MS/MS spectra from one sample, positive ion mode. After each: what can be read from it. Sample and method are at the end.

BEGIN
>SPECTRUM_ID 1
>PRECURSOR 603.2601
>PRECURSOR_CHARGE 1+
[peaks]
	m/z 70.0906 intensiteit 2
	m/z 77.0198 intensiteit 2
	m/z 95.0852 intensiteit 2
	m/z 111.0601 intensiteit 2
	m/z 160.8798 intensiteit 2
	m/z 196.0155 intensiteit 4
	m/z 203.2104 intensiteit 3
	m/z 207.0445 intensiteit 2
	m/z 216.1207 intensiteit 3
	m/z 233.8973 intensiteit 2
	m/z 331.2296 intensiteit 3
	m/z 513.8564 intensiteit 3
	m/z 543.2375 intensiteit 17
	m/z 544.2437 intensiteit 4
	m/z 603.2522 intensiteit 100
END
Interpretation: Mass differences fit C2H4O2 to 543.2375. By mass alone: 95.0852 C7H11+. Observed at 665 s.

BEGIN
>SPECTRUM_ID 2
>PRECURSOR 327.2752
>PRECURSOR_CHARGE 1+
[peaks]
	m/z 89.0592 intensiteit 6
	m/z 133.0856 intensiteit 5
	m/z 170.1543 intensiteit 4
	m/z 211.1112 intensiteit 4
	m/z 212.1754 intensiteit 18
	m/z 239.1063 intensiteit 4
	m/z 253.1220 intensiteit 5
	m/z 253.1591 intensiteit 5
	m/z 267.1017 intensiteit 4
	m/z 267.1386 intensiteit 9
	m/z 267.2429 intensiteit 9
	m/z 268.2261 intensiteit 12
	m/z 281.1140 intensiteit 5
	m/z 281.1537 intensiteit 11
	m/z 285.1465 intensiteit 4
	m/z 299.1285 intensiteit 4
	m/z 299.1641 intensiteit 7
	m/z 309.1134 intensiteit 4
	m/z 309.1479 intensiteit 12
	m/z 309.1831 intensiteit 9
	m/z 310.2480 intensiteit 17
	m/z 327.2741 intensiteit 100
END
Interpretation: The ion is C17H35N4O2+. This scan alone may not settle the call. Observed at 364 s.

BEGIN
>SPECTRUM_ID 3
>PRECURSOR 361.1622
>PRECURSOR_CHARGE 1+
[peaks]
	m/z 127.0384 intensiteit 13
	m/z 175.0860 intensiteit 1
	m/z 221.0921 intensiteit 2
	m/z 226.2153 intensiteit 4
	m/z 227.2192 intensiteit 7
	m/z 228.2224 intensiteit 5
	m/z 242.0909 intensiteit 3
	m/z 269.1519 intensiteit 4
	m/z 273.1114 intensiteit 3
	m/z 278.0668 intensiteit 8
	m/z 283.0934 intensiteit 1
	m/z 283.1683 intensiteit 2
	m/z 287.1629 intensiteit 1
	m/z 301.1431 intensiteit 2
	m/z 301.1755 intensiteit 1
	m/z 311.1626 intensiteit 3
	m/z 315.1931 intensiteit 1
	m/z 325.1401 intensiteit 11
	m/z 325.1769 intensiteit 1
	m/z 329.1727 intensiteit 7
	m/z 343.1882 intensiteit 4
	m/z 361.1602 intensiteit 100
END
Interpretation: Ion formula probably C18H26NaO6+. Observed at 460 s.

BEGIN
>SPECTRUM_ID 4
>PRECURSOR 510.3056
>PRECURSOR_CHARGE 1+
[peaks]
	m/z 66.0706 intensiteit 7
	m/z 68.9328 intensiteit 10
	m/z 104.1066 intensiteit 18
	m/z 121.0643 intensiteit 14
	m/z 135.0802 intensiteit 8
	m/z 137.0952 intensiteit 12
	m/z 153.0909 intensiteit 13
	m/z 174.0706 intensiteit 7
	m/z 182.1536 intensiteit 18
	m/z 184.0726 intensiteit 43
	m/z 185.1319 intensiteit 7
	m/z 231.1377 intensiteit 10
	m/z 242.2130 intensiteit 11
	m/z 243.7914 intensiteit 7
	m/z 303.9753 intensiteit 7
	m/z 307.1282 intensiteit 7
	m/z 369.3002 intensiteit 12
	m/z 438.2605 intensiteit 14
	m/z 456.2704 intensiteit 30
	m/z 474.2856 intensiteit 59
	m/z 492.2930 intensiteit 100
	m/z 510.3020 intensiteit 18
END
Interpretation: Mass differences fit H2O to 492.2930. By mass alone: 153.0909 C9H13O2+, 137.0952 C9H13O+, 135.0802 C9H11O+, 121.0643 C8H9O+, 104.1066 C5H14NO+. Commonly read as 104.1066 (choline), though other structures fit. Observed at 464 s.

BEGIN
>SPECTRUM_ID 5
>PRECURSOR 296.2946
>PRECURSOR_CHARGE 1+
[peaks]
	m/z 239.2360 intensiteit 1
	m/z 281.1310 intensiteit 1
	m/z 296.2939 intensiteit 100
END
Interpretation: Ion formula probably C19H38NO+. Possibly formed in the source. Observed at 551 s.

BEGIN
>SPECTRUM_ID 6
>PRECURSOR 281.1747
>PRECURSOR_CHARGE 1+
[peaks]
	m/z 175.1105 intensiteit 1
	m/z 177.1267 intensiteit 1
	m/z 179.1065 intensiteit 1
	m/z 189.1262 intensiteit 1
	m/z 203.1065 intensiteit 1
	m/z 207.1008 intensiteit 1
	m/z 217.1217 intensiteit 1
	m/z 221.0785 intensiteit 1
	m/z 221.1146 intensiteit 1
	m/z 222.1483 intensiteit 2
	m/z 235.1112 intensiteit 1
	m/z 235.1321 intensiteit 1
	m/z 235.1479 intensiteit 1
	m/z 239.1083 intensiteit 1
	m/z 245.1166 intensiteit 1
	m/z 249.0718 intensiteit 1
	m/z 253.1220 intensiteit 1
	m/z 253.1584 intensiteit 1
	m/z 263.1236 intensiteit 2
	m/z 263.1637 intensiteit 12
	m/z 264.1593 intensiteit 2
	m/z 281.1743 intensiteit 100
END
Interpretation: C16H25O4+; most likely C16H24O4 as [M+H]+. No structure assigned. Estimated probability 0.73. Observed at 288 s.
Peak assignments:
281.1743: C16H25O4+ (precursor)
263.1637: C16H23O3+ (H2O lost)
235.1321: C14H19O3+ (C2H6O lost)
217.1217: C14H17O2+ (C2H8O2 lost)
207.1008: C12H15O3+ (C4H10O lost)
203.1065: C13H15O2+ (C3H10O2 lost)
189.1262: C13H17O+ (C3H8O3 lost)
179.1065: C11H15O2+
177.1267: C12H17O+
175.1105: C12H15O+

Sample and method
Source given for the study: environmental samples
Acquired on: LTQ Orbitrap Elite
Material: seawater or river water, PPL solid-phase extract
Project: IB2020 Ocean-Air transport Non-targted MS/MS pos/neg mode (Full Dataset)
